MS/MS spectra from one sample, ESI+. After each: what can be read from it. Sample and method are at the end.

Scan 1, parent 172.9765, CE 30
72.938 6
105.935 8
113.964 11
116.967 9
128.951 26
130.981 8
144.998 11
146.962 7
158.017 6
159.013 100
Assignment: Reads as inorganic or metal-containing ion. Eluted at 1276 s.

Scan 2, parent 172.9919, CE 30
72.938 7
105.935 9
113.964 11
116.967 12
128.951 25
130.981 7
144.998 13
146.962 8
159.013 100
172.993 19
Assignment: Reads as inorganic or metal-containing ion. Eluted at 1277 s.

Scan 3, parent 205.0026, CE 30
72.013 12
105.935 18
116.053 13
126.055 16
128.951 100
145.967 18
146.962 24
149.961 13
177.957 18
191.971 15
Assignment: Reads as inorganic or metal-containing ion. Eluted at 1271 s.

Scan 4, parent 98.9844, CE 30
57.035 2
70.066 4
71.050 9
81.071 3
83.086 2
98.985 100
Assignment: No annotation. Eluted at 1274 s.

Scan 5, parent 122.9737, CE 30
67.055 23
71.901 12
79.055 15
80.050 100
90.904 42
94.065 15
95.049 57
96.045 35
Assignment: No annotation. Eluted at 1273 s.

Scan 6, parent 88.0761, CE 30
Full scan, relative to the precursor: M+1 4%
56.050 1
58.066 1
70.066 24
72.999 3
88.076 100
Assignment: The ion is C4H10NO+. Eluted at 1272 s.
Ranked candidates: Diethanolamine, OCCNCCO as [M+H-H2O]+: 0.28; 1,2-dimethylaziridin-2-ol, CN1CC1(C)O as [M+H]+: 0.05; 2-(1-Aziridinyl)ethanol, OCCN1CC1 as [M+H]+: 0.04; none of these: 0.63
Fragment ions: m/z 88.076 C4H10NO+ precursor; m/z 70.066 C4H8N+; m/z 56.050 C3H6N+

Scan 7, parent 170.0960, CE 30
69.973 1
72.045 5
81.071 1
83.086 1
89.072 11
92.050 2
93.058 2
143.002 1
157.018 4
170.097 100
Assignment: The ion is C12H12N+. Eluted at 1277 s.

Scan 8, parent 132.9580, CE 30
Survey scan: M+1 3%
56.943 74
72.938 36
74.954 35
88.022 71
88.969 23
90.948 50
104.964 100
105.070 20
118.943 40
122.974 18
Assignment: Reads as inorganic or metal-containing ion. Eluted at 1277 s.

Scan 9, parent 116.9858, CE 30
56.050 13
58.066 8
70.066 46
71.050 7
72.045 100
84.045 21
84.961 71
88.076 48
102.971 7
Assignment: Losses from the precursor: CH4O to 84.961. Eluted at 1272 s.

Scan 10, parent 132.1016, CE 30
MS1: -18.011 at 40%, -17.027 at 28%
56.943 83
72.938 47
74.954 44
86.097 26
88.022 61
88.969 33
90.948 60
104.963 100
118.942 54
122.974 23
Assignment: The ion is C6H14NO2+. Some main peaks are unassigned, so the spectrum may be mixed. Eluted at 1271 s.

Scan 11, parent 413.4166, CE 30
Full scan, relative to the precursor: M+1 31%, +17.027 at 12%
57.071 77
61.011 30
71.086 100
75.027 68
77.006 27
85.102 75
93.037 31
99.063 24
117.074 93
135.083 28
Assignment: Low-mass fragments fit 85.102 C6H13+, 71.086 C5H11+. Eluted at 1274 s.

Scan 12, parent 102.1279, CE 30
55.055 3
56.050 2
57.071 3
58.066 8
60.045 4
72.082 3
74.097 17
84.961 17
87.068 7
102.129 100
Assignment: Tentative composition C6H16N+. Likely class: Organonitrogen compounds. Eluted at 1274 s.
Ranked candidates for C6H15N [M+H]+: Triethylamine, CCN(CC)CC: 0.39; none of these: 0.61
Fragment ions: m/z 102.129 C6H16N+ precursor; m/z 74.097 C4H12N+; m/z 72.082 C4H10N+; m/z 58.066 C3H8N+; m/z 57.071 C4H9+; m/z 55.055 C4H7+

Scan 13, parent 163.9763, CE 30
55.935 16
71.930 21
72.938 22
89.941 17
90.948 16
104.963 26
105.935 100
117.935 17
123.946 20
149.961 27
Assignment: Reads as inorganic or metal-containing ion. Eluted at 1276 s.

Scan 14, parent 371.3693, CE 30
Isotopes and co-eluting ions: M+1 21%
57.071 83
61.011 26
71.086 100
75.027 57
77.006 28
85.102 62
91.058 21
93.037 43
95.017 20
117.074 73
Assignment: Low-mass fragments fit 85.102 C6H13+. Eluted at 1277 s.

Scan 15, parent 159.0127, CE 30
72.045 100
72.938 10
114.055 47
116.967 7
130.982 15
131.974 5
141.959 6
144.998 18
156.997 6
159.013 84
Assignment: Reads as inorganic or metal-containing ion. This scan alone may not settle the call. Eluted at 1275 s.

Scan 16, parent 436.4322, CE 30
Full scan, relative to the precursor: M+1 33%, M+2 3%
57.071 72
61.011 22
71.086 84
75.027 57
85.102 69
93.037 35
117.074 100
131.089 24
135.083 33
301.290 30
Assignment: Low-mass fragments fit 85.102 C6H13+, 71.086 C5H11+. Eluted at 1271 s.

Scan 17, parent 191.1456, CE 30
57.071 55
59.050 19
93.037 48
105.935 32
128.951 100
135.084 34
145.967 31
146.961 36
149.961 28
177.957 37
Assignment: Losses from the precursor: C4H8 to 135.084. Eluted at 1272 s.

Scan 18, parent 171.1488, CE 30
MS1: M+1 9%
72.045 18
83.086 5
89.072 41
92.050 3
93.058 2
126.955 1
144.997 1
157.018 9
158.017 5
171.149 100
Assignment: Tentatively 3-Cyclohexyl-1,1-dimethylurea, CN(C)C(=O)NC1CCCCC1 (C9H18N2O, [M+H]+). Eluted at 1277 s.
Ranked candidates for C9H18N2O [M+H]+: 3-Cyclohexyl-1,1-dimethylurea, CN(C)C(=O)NC1CCCCC1: 0.64; none of these: 0.36
Fragment ions: m/z 171.149 C9H19N2O+ precursor; m/z 92.050 C6H6N+; m/z 89.072 C3H9N2O+; m/z 83.086 C6H11+; m/z 72.045 C3H6NO+

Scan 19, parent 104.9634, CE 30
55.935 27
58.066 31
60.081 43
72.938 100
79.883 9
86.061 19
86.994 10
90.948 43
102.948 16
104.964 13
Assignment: Probably not a sample metabolite as such: iron adduct ion, FeCH5O2+. Eluted at 1271 s.

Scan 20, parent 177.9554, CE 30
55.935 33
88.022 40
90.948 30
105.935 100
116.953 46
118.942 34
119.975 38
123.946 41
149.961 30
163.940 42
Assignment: Reads as inorganic or metal-containing ion. Eluted at 1272 s.

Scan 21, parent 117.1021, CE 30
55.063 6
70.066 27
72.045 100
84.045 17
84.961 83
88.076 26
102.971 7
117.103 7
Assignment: Ion C5H13N2O+, likely [M+H]+ of C5H12N2O; structure open. The spectrum may be mixed. Eluted at 1272 s.
Ranked candidates for C5H12N2O [M+H]+: Tetramethylurea, CN(C)C(=O)N(C)C: 0.56; none of these: 0.44
Fragment ions: m/z 117.103 C5H13N2O+ precursor; m/z 88.076 C4H10NO+; m/z 72.045 C3H6NO+; m/z 70.066 C4H8N+

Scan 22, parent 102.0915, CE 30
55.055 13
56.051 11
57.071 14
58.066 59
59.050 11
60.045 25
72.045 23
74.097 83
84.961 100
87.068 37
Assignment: Tentative composition C5H12NO+. Eluted at 1271 s.
Fragment ions: m/z 74.097 C4H12N+; m/z 72.045 C3H6NO+; m/z 60.045 C2H6NO+; m/z 59.050 C3H7O+; m/z 58.066 C3H8N+; m/z 57.071 C4H9+; m/z 56.051 C3H6N+; m/z 55.055 C4H7+

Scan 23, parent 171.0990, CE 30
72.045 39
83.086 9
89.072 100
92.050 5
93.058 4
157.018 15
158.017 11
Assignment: Tentative composition C12H12N+. What was isolated is the M+1 isotope of that ion. Eluted at 1275 s.

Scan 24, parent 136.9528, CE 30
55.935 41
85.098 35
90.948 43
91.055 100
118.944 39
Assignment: Probably not a sample metabolite as such: iron adduct ion, FeCH5O4+. Eluted at 1273 s.

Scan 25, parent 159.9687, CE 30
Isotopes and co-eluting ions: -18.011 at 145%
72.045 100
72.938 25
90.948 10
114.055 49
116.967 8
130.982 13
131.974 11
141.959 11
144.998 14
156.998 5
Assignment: Reads as inorganic or metal-containing ion. This scan alone may not settle the call. Eluted at 1275 s.

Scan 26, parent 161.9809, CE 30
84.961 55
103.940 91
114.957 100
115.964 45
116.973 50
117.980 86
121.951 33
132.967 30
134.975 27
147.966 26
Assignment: Reads as inorganic or metal-containing ion. Eluted at 1274 s.

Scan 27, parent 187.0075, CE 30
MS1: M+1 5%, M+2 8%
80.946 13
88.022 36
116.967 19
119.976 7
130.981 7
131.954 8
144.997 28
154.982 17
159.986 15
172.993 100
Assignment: Losses from the precursor: CH4O to 154.982, C2H2O to 144.997. Eluted at 1274 s.

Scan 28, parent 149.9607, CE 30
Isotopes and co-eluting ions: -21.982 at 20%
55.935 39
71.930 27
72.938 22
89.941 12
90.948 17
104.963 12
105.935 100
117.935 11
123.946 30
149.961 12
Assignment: Reads as inorganic or metal-containing ion. Eluted at 1274 s.

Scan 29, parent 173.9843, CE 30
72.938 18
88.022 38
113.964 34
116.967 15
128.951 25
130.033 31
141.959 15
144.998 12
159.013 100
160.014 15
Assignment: Reads as inorganic or metal-containing ion. Eluted at 1275 s.

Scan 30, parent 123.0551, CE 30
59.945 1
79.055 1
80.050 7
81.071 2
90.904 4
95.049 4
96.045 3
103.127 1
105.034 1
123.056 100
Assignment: Tentatively Nicotinamide, NC(=O)c1cccnc1 (C6H6N2O, [M+H]+). Eluted at 1273 s.

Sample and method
Source: Homo sapiens
Acquired on: Agilent 6545 QTOF
Run details: material: breast cancer cells; extract: 80% methanol; strain: MDA-MB-231; genotype: control (empty vector); chromatography: Reversed phase; Agilent InfityLab Poroshell 120 SB-C18 (100 x 2.1mm, 2.7um)
Data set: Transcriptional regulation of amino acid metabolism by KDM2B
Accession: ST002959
